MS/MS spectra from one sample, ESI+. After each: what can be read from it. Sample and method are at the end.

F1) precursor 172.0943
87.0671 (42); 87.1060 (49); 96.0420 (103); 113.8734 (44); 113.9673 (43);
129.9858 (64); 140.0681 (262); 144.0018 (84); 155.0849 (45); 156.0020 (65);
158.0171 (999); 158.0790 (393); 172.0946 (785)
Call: Probably not a sample metabolite as such: magnesium adduct ion, MgC7H16O3+. (p = 0.76). RT 23.6 min.

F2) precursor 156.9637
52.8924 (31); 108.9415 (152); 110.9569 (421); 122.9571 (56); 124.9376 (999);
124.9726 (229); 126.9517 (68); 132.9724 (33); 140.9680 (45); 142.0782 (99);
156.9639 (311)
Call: Reads as inorganic or metal-containing ion. (p = 0.80). RT 23.6 min.

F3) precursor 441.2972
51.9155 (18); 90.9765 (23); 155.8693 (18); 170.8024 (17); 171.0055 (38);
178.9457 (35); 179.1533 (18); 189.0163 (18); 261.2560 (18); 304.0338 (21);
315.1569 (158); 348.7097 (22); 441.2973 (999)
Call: Ion C26H42NaO4+, likely [M+Na]+ of C26H42O4; structure open. Class: Benzene and substituted derivatives. A better scan would help confirm this. (p = 0.80). RT 23.6 min.
Possible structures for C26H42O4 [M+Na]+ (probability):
- Diisononyl phthalate, CC(C)CCCCCCOC(=O)c1ccccc1C(=O)OCCCCCCC(C)C 0.31
- Bis(3,5,5-trimethylhexyl) phthalate, CC(CCOC(=O)c1ccccc1C(=O)OCCC(C)CC(C)(C)C)CC(C)(C)C 0.07
- CCCCC(CC)CCOC(=O)c1ccccc1C(=O)OCC(C)CCC(C)CC 0.03
- something else 0.59
Fragment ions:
- m/z 441.2973 precursor
- m/z 315.1569 C17H24NaO4+ (loss of C9H18)
- m/z 189.0163 C8H6NaO4+

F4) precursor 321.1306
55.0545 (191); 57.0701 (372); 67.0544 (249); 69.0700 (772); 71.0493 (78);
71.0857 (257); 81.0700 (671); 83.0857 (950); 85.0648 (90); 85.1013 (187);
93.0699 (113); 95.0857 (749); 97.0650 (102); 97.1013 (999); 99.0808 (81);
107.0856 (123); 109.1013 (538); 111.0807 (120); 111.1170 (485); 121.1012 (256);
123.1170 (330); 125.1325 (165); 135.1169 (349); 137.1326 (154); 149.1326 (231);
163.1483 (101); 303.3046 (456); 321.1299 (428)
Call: Formula candidates: C21H21OS+ (95% of fragment height). If C21H21OS+: fragments: 135.1169 C10H15+, 123.1170 C9H15+, 121.1012 C9H13+, 111.0807 C7H11O+, 109.1013 C8H13+, 107.0856 C8H11+, 99.0808 C6H11O+, 97.1013 C7H13+, 97.0650 C6H9O+, 95.0857 C7H11+, 93.0699 C7H9+, 85.1013 C6H13+, 85.0648 C5H9O+, 83.0857 C6H11+, 81.0700 C6H9+, 71.0857 C5H11+, 71.0493 C4H7O+, 69.0700 C5H9+, 67.0544 C5H7+, 57.0701 C4H9+, 55.0545 C4H7+. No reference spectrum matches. RT 23.6 min.

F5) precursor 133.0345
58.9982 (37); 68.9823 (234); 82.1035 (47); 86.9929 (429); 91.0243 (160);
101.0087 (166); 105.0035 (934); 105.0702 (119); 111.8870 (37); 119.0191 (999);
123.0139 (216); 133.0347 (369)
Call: Probably not a sample metabolite as such: magnesium adduct ion, MgC3H9O4+. (p = 0.97). RT 23.6 min.

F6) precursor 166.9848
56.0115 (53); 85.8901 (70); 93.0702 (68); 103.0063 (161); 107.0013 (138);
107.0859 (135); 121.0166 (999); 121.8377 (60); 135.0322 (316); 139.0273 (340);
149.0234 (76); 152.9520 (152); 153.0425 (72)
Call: Reads as inorganic or metal-containing ion. A better scan would help confirm this. (p = 0.78). RT 23.6 min.

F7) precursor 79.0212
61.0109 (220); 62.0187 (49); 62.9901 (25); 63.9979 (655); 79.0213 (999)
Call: Dimethyl sulfoxide, C[S+](C)[O-]; C2H6OS, [M+H]+. No standard was run. (p = 0.90). RT 23.6 min.
Possible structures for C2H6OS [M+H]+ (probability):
- Dimethyl sulfoxide, C[S+](C)[O-] 0.90
- something else 0.10
Fragment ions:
- m/z 79.0213 precursor
- m/z 61.0109 C2H5S+ (loss of H2O)

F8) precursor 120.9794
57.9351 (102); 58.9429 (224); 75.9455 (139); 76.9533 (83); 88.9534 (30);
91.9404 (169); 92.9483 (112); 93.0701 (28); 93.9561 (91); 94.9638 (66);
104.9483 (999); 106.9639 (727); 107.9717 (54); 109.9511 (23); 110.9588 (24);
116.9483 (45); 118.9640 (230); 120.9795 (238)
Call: Reads as inorganic or metal-containing ion. (p = 0.80). RT 23.6 min.

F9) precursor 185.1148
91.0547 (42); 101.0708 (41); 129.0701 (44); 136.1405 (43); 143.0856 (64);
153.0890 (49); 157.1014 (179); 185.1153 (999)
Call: Tentative composition C8H18NaO3+. A better scan would help confirm this. RT 23.6 min.

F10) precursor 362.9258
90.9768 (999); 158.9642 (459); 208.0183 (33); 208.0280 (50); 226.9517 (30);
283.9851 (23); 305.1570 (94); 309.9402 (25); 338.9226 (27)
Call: Probably not a sample metabolite as such: salt cluster ion, C5H5O10Na6+. (p = 0.94). RT 23.7 min.

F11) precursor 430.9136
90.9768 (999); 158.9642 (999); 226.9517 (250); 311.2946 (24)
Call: Probably not a sample metabolite as such: salt cluster ion, C6H6O12Na7+. (p = 0.84). RT 23.7 min.

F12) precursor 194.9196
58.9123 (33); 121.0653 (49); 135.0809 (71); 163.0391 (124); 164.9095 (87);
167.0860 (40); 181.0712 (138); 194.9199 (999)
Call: Neutral losses: CH2O to 164.9095. Formula: undetermined. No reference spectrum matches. RT 23.7 min.

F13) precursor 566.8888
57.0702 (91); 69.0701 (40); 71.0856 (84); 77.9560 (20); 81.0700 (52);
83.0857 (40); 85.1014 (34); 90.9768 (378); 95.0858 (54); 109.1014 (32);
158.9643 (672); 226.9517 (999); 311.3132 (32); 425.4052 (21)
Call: Reads as inorganic or metal-containing ion. (p = 0.80). RT 23.7 min.

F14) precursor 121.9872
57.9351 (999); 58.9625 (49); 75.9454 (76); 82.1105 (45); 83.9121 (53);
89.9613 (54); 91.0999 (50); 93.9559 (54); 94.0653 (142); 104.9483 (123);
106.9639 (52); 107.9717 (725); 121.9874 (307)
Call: Reads as inorganic or metal-containing ion. (p = 0.80). RT 23.7 min.

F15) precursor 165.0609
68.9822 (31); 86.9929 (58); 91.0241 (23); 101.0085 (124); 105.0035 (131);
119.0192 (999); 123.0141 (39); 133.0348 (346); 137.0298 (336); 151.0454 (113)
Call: Probably not a sample metabolite as such: magnesium adduct ion, MgC4H13O5+. (p = 0.94). RT 23.8 min.

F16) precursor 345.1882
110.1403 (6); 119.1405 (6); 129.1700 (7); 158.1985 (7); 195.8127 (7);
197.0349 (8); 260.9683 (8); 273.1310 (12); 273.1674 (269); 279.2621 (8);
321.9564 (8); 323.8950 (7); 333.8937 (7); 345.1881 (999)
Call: Ion C15H30NaO7+, likely [M+Na]+ of C15H30O7; structure open. A better scan would help confirm this. (p = 0.91). RT 23.8 min.
Possible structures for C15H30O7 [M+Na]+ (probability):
- CCCCOCCOCCOCCOCCOCCC(=O)O 0.45
- CC(O)COC(C)COC(C)COC(C)COCCC(=O)O 0.03
- something else 0.52
Fragment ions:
- m/z 345.1881 precursor
- m/z 273.1674 C12H26NaO5+ (loss of C3H4O2)
- m/z 273.1310 C11H22NaO6+ (loss of C4H8O)

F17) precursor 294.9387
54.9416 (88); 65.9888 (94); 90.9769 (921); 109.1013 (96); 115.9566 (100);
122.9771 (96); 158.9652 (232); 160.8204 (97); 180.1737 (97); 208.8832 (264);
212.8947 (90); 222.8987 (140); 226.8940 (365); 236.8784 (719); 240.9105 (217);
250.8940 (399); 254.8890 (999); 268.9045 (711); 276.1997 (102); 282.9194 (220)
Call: Reads as inorganic or metal-containing ion. (p = 0.80). RT 23.8 min.

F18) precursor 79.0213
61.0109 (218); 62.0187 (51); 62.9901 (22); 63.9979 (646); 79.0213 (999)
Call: Dimethyl sulfoxide, C[S+](C)[O-]; C2H6OS, [M+H]+. No standard was run. (p = 0.90). RT 23.8 min.
Possible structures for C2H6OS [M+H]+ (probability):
- Dimethyl sulfoxide, C[S+](C)[O-] 0.90
- something else 0.10
Fragment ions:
- m/z 79.0213 precursor
- m/z 61.0109 C2H5S+ (loss of H2O)

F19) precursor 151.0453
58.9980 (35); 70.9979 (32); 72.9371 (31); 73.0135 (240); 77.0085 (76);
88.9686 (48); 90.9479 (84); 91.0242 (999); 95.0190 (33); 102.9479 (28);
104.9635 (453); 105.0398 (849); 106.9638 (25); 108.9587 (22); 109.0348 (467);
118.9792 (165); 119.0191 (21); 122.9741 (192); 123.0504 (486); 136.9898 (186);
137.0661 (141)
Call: Neutral losses: CO to 123.0504, C2H2O to 109.0348, CH2O2 to 105.0398, C2H4O2 to 91.0242. Formula: undetermined. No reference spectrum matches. RT 23.8 min.

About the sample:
Mass spectrometer: Q Exactive HF
Extract: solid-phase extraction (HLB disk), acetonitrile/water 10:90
Setting: river, Luxembourg monitoring
Method: LC-HRMS Q Exactive HF, positive mode
Material: river surface water
Data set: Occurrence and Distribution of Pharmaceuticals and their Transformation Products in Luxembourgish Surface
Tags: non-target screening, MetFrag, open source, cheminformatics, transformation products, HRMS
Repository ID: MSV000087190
